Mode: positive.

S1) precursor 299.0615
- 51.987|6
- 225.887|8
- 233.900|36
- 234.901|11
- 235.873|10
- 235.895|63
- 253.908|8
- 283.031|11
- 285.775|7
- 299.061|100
Likely inorganic or metal-containing ion. tR 7.5 min.

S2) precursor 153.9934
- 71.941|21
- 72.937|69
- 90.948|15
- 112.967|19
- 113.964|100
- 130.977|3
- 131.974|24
Likely inorganic or metal-containing ion. tR 11.8 min.

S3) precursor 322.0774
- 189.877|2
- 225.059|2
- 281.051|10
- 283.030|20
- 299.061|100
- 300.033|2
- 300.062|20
Likely siloxane background ion. tR 7.6 min.

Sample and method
Acquired on: Q Exactive
This injection: run type: standard; method: C18 reverse phase, positive ESI, Q Exactive
Dataset: ABX 3D Mouse Plates 17-21
Tags: Antibiotics, mouse models
